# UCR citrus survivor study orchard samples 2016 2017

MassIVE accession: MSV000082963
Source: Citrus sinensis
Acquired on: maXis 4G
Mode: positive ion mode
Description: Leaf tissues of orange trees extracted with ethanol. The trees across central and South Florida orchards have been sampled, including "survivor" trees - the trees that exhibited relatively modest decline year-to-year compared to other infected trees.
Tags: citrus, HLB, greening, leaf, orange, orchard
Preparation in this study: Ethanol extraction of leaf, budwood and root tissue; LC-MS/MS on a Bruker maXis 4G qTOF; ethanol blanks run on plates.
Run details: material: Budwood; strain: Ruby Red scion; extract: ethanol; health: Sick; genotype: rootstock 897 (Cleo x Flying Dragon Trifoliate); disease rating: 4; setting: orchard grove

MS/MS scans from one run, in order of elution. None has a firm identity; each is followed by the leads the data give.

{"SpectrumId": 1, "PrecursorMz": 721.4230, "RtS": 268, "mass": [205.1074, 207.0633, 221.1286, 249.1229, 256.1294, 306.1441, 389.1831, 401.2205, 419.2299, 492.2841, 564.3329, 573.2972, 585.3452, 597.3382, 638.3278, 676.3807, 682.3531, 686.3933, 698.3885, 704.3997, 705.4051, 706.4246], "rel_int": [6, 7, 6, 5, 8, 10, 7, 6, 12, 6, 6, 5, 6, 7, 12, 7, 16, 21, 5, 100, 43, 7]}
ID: Ion formula probably C34H57N8O9+. This ion alone may not settle the call. Confidence 0.62.
Peaks:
205.1074 C9H17O5+
207.0633 C7H7N6O2+
221.1286 C12H17N2O2+
249.1229 C13H17N2O3+
256.1294 C11H18N3O4+
306.1441 C15H20N3O4+
573.2972 C23H41N8O9+
704.3997 C34H54N7O9+ loss of NH3

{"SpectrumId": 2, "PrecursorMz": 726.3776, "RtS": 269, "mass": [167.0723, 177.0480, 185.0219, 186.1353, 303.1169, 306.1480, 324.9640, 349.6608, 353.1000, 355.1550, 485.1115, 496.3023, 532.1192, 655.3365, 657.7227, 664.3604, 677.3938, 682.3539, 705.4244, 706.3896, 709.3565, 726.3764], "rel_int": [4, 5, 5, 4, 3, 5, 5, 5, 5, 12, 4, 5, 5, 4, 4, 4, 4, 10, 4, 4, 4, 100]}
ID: Ion formula probably C34H53N7NaO9+. This scan alone may not settle the call. Confidence 0.79.
Peaks:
167.0723 C12H9N+•
177.0480 C3H10N2NaO5+
185.0219 C9H6NaO3+
186.1353 C7H16N5O+
709.3565 C34H50N6NaO9+ loss of NH3
726.3764 C34H53N7NaO9+ precursor

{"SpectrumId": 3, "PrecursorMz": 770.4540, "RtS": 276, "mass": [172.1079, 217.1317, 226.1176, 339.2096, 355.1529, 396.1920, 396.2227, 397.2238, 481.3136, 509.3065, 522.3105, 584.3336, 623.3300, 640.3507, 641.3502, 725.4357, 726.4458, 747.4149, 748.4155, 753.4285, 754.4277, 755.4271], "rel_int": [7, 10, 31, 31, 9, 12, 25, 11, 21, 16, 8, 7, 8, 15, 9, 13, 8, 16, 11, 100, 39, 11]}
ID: Neutral losses: NH3 to 753.4285. Fragments with one fitting formula: 172.1079 C7H14N3O2+.

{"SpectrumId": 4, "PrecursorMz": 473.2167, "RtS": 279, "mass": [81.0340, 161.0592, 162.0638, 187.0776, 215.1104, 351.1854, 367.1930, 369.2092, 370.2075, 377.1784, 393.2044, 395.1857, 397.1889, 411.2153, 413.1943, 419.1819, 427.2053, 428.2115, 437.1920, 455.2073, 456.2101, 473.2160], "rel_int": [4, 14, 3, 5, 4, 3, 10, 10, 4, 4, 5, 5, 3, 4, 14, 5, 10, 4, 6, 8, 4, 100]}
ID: Composition C26H33O8+; not identified further.

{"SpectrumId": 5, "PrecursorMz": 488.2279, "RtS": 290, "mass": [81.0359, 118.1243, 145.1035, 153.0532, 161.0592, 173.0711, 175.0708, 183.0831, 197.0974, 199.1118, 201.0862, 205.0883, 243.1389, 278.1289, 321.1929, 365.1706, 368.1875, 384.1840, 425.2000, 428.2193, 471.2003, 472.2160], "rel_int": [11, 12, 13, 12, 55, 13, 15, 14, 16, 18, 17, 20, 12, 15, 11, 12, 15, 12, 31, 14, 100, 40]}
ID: Ion formula probably C26H34NO8+. Confidence 0.89.
Peaks:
161.0592 C10H9O2+
199.1118 C14H15O+
205.0883 C15H11N+•
243.1389 C16H19O2+
321.1929 C18H27NO4+•
368.1875 C22H26NO4+
428.2193 C25H32O6+•
471.2003 C26H31O8+ loss of NH3

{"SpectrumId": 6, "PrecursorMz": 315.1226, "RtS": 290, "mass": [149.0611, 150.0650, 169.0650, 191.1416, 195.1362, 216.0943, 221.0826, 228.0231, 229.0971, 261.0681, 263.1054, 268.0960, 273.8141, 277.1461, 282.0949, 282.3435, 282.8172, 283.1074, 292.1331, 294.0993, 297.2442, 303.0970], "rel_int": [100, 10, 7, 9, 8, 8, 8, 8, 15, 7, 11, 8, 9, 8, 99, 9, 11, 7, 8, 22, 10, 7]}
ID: Ion formula probably C18H19O5+. This scan alone may not settle the call. Much of the strong signal is not assigned to this ion.

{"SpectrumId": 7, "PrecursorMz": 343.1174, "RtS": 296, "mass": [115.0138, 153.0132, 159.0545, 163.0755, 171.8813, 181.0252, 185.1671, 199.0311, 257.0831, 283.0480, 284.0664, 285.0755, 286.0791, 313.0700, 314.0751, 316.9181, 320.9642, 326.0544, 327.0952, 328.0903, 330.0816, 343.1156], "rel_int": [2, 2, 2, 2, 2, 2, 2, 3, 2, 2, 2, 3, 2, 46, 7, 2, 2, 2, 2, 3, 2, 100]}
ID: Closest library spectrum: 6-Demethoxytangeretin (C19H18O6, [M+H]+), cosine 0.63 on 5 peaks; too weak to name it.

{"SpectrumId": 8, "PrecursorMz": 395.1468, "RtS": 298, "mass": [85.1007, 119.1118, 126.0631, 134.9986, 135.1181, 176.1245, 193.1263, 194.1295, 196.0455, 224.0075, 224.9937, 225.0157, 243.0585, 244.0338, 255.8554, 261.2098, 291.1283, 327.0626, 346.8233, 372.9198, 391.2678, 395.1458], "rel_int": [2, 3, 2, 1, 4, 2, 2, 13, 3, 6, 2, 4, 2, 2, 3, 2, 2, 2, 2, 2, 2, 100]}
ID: C21H24NaO6+; most likely C21H24O6 as [M+Na]+. No structure assigned.
